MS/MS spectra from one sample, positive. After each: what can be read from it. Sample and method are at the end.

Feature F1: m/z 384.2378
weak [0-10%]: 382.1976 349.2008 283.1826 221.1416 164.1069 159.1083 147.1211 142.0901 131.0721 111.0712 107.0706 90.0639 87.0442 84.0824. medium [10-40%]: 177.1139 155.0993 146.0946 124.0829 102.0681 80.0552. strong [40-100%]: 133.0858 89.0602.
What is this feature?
Small ions: 107.0706 C4H11O3+, 89.0602 C4H9O2+, 87.0442 C4H7O2+. Tentative formulas, best first: C20H34NO6+ (score 0.45, explains 61%). Eluted at 2.4 min.

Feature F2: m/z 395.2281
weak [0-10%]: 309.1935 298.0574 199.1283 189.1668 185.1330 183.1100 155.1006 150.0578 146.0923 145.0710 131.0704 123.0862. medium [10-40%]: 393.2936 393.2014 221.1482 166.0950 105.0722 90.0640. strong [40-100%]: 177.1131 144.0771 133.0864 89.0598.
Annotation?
Tentative composition C18H35O9+. Eluted at 2.4 min.
Annotated peaks: 89.0598 C4H9O2+; 131.0704 C6H11O3+; 133.0864 C6H13O3+; 177.1131 C8H17O4+; 185.1330 C14H17+; 309.1935 C14H29O7+

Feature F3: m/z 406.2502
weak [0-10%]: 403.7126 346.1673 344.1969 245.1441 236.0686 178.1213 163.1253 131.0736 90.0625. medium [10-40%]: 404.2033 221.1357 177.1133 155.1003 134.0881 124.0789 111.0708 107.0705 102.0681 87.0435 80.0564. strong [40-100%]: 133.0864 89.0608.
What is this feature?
Small ions: 107.0705 C4H11O3+, 89.0608 C4H9O2+, 87.0435 C4H7O2+. Eluted at 2.5 min.

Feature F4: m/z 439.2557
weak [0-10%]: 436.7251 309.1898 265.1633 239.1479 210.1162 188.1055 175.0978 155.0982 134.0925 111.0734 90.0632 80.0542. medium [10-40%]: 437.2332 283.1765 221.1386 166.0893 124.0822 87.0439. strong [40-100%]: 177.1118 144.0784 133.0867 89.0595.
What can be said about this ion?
Small ions: 133.0867 C6H13O3+, 89.0595 C4H9O2+, 87.0439 C4H7O2+. Eluted at 2.5 min.

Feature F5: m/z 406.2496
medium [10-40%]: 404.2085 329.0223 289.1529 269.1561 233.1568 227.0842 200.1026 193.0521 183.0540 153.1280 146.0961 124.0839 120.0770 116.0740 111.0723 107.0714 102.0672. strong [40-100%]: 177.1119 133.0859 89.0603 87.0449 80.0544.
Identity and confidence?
Small ions: 107.0714 C4H11O3+, 89.0603 C4H9O2+, 87.0449 C4H7O2+. Eluted at 2.5 min.

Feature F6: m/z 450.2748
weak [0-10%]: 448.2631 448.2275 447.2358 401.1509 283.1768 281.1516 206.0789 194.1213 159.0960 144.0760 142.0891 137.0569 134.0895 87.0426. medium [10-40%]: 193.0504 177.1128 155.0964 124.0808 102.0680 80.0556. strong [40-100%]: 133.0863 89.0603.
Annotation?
Small ions: 144.0760 C5H10N3O2+, 89.0603 C4H9O2+. Eluted at 2.5 min.

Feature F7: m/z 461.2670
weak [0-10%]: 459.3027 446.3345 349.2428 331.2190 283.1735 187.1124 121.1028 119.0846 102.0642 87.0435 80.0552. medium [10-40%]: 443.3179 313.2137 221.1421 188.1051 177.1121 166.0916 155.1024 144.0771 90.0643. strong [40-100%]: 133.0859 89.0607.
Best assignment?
Small ions: 89.0607 C4H9O2+, 87.0435 C4H7O2+. Eluted at 2.5 min.

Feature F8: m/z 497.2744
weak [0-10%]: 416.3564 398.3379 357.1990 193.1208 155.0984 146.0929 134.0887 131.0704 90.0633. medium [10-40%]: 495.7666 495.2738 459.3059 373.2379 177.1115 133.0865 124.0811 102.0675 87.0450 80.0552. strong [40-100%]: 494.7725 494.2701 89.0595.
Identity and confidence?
Tentative composition C26H41O9+. Some main peaks are unassigned, so the spectrum may be mixed. Eluted at 2.5 min.

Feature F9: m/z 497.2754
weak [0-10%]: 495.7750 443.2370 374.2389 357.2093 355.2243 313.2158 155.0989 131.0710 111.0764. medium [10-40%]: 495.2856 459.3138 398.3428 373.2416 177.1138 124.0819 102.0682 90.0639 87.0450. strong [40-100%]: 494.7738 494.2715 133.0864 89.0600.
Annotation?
Tentative composition C26H41O9+. A better scan would help confirm this. Eluted at 2.6 min.

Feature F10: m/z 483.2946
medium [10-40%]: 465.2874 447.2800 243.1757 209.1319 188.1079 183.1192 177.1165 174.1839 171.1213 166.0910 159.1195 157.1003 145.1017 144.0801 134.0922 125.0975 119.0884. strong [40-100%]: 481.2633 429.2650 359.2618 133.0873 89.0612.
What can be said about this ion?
Neutral losses: 3 H2O to 429.2650. Small ions: 145.1017 C11H13+, 125.0975 C8H13O+. Eluted at 2.6 min.

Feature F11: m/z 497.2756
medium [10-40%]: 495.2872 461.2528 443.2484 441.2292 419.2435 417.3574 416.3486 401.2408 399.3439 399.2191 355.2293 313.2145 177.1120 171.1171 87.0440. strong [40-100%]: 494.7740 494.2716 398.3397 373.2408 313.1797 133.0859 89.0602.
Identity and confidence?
Tentative composition C26H41O9+. A better scan would help confirm this. Eluted at 2.6 min.

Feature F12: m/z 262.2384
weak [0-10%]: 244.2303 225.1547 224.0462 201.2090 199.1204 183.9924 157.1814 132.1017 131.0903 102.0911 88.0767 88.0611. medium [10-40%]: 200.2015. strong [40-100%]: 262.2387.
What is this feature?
Tentatively 2-[2-(2-hydroxyethoxy)ethyl-octylamino]ethanol, CCCCCCCCN(CCO)CCOCCO (C14H31NO3, [M+H]+). Class: Organonitrogen compounds. Eluted at 2.6 min.
Annotated peaks: 88.0767 C4H10NO+; 102.0911 C5H12NO+; 132.1017 C6H14NO2+; 200.2015 C12H26NO+; 262.2387 C14H32NO3+ precursor
Possible structures for C14H31NO3 [M+H]+ (probability): 0.68 2-[2-(2-hydroxyethoxy)ethyl-octylamino]ethanol, CCCCCCCCN(CCO)CCOCCO; 0.32 not listed

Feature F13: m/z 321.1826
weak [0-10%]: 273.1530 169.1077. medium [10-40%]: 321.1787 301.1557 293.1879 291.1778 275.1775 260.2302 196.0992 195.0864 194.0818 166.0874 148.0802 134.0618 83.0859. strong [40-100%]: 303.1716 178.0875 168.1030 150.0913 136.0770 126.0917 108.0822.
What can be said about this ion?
Ion C17H25N2O4+, likely [M+H]+ of C17H24N2O4; structure open. A better scan would help confirm this. Eluted at 2.6 min.
Annotated peaks: 83.0859 C6H11+; 108.0822 C7H10N+; 126.0917 C7H12NO+; 136.0770 C8H10NO+; 150.0913 C9H12NO+; 166.0874 C9H12NO2+; 168.1030 C9H14NO2+; 178.0875 C10H12NO2+; 194.0818 C10H12NO3+; 275.1775 C16H23N2O2+; 293.1879 C16H25N2O3+; 303.1716 C17H23N2O3+; 321.1787 C17H25N2O4+ precursor

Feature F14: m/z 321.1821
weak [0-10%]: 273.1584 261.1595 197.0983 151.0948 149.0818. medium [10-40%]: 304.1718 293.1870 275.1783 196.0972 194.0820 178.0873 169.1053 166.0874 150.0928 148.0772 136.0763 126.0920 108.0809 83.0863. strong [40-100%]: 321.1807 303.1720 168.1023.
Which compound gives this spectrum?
Ion C17H25N2O4+, likely [M+H]+ of C17H24N2O4; structure open. Eluted at 2.6 min.
Annotated peaks: 83.0863 C6H11+; 108.0809 C7H10N+; 126.0920 C7H12NO+; 136.0763 C8H10NO+; 148.0772 C9H10NO+; 150.0928 C9H12NO+; 166.0874 C9H12NO2+; 168.1023 C9H14NO2+; 178.0873 C10H12NO2+; 194.0820 C10H12NO3+; 196.0972 C10H14NO3+; 261.1595 C15H21N2O2+; 273.1584 C16H21N2O2+; 293.1870 C16H25N2O3+; 303.1720 C17H23N2O3+; 321.1807 C17H25N2O4+ precursor

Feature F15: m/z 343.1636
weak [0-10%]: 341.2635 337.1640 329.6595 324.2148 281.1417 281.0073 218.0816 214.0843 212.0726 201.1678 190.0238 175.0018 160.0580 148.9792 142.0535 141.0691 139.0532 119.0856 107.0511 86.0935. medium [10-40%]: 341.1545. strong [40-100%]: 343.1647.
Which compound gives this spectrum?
Composition C17H24N2NaO4+; not identified further. This ion alone may not settle the call. Eluted at 2.6 min.

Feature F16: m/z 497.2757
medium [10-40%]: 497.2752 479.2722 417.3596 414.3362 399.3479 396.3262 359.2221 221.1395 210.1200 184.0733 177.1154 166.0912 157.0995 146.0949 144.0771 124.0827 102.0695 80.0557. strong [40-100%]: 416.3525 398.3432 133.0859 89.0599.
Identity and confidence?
Tentative composition C26H41O9+. Some main peaks are unassigned, so the spectrum may be mixed. Eluted at 2.7 min.

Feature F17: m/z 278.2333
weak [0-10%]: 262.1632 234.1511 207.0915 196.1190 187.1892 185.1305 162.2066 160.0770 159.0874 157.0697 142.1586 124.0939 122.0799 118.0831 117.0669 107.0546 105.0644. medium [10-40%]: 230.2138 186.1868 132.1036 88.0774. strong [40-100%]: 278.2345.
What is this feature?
Tentative composition C14H32NO4+. Eluted at 2.7 min.

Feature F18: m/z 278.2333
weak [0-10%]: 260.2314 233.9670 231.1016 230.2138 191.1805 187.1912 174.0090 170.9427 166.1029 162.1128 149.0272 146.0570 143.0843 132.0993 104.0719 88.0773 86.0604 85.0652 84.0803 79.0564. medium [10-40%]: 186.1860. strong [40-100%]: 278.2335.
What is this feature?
Tentative composition C14H32NO4+. Eluted at 2.7 min.
Annotated peaks: 84.0803 C5H10N+; 85.0652 C5H9O+; 86.0604 C4H8NO+; 104.0719 C4H10NO2+; 162.1128 C7H16NO3+; 186.1860 C11H24NO+; 278.2335 C14H32NO4+ precursor

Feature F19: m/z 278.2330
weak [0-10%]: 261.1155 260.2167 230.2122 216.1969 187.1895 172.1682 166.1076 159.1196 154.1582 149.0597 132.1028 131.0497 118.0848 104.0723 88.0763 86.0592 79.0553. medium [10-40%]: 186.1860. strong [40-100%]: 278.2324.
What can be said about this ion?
Ion C14H32NO4+, likely [M+H]+ of C14H31NO4; structure open. Eluted at 2.7 min.
Annotated peaks: 79.0553 C6H7+; 86.0592 C4H8NO+; 88.0763 C4H10NO+; 132.1028 C6H14NO2+; 166.1076 C6H16NO4+; 186.1860 C11H24NO+; 230.2122 C13H28NO2+; 278.2324 C14H32NO4+ precursor
Possible structures for C14H31NO4 [M+H]+ (probability): 0.22 3-[2,3-dihydroxypropyl(octyl)amino]propane-1,2-diol, CCCCCCCCN(CC(O)CO)CC(O)CO; 0.14 CCCCCCCC[N+]([O-])(CCO)CCOCCO (in silico); 0.64 not listed

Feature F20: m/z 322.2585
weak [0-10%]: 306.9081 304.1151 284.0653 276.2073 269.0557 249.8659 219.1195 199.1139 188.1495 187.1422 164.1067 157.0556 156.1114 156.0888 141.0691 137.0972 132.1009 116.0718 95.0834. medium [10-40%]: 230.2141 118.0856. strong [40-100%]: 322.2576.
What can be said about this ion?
Small ions: 118.0856 C5H12NO2+, 116.0718 C5H10NO2+. Eluted at 2.7 min.

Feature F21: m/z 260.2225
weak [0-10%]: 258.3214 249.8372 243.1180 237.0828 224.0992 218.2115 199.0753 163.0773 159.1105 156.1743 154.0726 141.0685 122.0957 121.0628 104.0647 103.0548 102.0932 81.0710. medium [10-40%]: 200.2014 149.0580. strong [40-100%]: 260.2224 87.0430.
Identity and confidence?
Tentative composition C14H30NO3+. Eluted at 2.8 min.

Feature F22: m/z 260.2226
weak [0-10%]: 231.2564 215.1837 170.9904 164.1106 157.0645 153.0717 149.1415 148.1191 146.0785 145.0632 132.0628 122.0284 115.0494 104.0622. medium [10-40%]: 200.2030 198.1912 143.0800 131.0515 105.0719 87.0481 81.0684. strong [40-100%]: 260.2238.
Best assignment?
Tentative composition C14H30NO3+. Eluted at 2.8 min.

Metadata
Organism: Homo sapiens
Acquired on: maXis
Preparation in this study: Fecal extracts analysed by untargeted LC-MS/MS on a Bruker maXis qTOF mass spectrometer.
Run details: method: maXis qTOF LC-MS/MS; material: feces; plant types per week: fewer than 5
Project: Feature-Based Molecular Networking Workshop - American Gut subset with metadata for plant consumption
Tags: AMG, workshop, feature-based molecular networking
